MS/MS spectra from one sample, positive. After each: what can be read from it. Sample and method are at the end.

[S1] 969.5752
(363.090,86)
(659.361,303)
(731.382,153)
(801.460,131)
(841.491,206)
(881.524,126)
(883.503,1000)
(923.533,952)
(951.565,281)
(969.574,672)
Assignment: Mass differences fit H2O to 951.565, C2H6O to 923.533. No formula scored well. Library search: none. Observed at 8.3 min.

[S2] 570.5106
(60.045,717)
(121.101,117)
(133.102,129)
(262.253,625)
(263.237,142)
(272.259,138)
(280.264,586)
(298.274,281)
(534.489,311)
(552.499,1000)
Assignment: C34H68NO5+; most likely C34H67NO5 as [M+H]+. No structure assigned. Confidence 0.99. Observed at 7.5 min.
Peaks:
60.045 C2H6NO+
121.101 C9H13+
133.102 C10H13+
262.253 C18H32N+
263.237 C18H31O+
272.259 C16H34NO2+
280.264 C18H34NO+
298.274 C18H36NO2+
534.489 C34H64NO3+
552.499 C34H66NO4+

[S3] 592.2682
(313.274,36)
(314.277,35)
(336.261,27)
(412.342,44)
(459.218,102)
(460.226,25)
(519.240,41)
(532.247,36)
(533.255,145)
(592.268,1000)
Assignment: Mass differences fit C2H4O2 to 532.247, C5H8O4 to 460.226. No formula scored well. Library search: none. Observed at 7.9 min.

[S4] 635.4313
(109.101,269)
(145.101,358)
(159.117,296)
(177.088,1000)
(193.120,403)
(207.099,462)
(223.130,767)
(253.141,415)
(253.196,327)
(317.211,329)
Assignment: By mass alone: 159.117 C12H15+, 145.101 C11H13+, 109.101 C8H13+. No formula scored well. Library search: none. Observed at 7.8 min.

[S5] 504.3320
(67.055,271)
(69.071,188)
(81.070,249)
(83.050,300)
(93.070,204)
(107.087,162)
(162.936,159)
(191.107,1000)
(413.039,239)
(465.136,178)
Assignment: Best ion formula, uncertain: C29H46NO6+. Confidence 0.89. Observed at 8.1 min.
Peaks:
67.055 C5H7+
69.071 C5H9+
81.070 C6H9+
83.050 C5H7O+
93.070 C7H9+
191.107 C12H15O2+
Ranked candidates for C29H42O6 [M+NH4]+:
CC1=CCOC(C=CCC2CC3OC3C(O)CCCC(C)CC3CC=CC(CC=CC(=O)O2)O3)C1 18%
C=C1CCCC2CC=CC(CC=CC(=O)OC(C(O)C=CC3CCCCC3)CC3OC3C(O)C1)O2 9%
C=C1CCCC2CC=CC(CC=CC(=O)OC(C(O)C=CC3CC(C)=CCO3)CCCC(O)C1)O2 3%
something else 70%

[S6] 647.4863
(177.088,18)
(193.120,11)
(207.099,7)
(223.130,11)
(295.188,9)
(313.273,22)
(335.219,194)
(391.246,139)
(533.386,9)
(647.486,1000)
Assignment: C37H68NaO7+; most likely C37H68O7 as [M+Na]+. No structure assigned. Confidence 0.79. Observed at 7.8 min.
Peaks:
177.088 C9H14NaO2+
193.120 C10H18NaO2+
295.188 C15H28NaO4+
313.273 C19H37O3+
335.219 C18H32NaO4+
391.246 C21H36NaO5+
647.486 C37H68NaO7+ precursor

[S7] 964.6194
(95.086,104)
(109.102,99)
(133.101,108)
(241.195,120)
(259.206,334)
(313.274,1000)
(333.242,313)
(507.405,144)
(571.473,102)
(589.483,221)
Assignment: By mass alone: 133.101 C10H13+, 109.102 C8H13+, 95.086 C7H11+. No formula scored well. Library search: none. Observed at 8.2 min.

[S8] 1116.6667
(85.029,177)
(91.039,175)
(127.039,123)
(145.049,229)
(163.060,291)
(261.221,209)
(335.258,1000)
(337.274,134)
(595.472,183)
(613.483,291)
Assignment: By mass alone: 127.039 C6H7O3+, 91.039 C3H7O3+, 85.029 C4H5O2+. No formula scored well. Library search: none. Observed at 8.4 min.

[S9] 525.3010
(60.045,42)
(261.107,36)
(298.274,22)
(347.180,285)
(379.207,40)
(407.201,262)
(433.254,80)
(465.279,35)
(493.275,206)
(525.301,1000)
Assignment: Mass differences fit CH4O to 493.275, C2H4O2 to 465.279. No formula scored well. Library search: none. Observed at 8.0 min.

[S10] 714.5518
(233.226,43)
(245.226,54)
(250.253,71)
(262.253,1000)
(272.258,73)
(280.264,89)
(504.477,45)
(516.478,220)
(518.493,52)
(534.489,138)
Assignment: Tentatively the lipid HexCer 34:2;O3 (C40H75NO9, [M+H]+). Confidence 0.63. Observed at 8.1 min.
Peaks:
233.226 C17H29+
245.226 C18H29+
250.253 C17H32N+
262.253 C18H32N+
272.258 C16H34NO2+
280.264 C18H34NO+
504.477 C33H62NO2+
516.478 C34H62NO2+
518.493 C34H64NO2+
534.489 C34H64NO3+

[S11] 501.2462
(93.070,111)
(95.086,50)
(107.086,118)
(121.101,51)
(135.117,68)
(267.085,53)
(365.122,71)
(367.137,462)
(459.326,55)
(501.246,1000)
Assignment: Best ion formula, uncertain: C26H38NaO8+. Confidence 0.56. Observed at 8.1 min.
Peaks:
93.070 C7H9+
95.086 C7H11+
107.086 C8H11+
121.101 C9H13+
135.117 C10H15+
365.122 C16H22NaO8+
367.137 C16H24NaO8+
501.246 C26H38NaO8+ precursor

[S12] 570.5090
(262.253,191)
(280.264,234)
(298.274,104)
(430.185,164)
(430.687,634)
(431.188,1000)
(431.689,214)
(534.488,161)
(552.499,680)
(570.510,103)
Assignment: Mass differences fit H2O to 552.499, 2 H2O to 534.488. No formula scored well. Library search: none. Observed at 8.4 min.

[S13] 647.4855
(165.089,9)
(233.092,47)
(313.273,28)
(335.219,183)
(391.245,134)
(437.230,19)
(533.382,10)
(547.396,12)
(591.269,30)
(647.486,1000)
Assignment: Best ion formula, uncertain: C37H68NaO7+. Confidence 0.51. Observed at 8.4 min.
Peaks:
165.089 C8H14NaO2+
313.273 C19H37O3+
335.219 C18H32NaO4+
391.245 C21H36NaO5+
533.382 C30H54NaO6+
547.396 C31H56NaO6+
647.486 C37H68NaO7+ precursor

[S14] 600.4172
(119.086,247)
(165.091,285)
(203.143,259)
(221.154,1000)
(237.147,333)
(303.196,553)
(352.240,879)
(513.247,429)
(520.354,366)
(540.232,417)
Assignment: By mass alone: 119.086 C9H11+. No formula scored well. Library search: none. Observed at 8.1 min.

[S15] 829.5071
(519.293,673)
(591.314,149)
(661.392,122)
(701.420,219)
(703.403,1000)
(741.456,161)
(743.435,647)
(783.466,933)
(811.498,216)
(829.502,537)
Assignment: Mass differences fit H2O to 811.498, C2H6O to 783.466. No formula scored well. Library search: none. Observed at 7.6 min.

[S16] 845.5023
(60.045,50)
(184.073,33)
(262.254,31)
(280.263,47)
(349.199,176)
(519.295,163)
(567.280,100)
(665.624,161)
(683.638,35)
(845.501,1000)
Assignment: Best ion formula, uncertain: C45H74NaO13+. A better scan would help confirm this. Confidence 0.79. Observed at 7.7 min.
Peaks:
184.073 C9H12O4+•
349.199 C18H30NaO5+
845.501 C45H74NaO13+ precursor

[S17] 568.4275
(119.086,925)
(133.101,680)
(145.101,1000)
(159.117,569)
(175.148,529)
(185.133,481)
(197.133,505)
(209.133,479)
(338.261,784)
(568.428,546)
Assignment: By mass alone: 159.117 C12H15+, 145.101 C11H13+, 133.101 C10H13+, 119.086 C9H11+. Ranked ion formulas (unconfirmed): C36H59NO2P+ (score 0.11, explains 100%). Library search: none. Observed at 7.7 min.

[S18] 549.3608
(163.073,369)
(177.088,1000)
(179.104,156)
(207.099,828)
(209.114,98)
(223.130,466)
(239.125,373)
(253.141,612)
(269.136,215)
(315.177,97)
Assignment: No formula scored well. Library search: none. Observed at 8.1 min.

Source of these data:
Organism or sample type: Euthamia graminifolia
Mass spectrometer: Orbitrap Fusion
Setting: botanical garden, adult live plants
Material: flower
Data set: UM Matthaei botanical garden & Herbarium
Keywords: Plant peptides
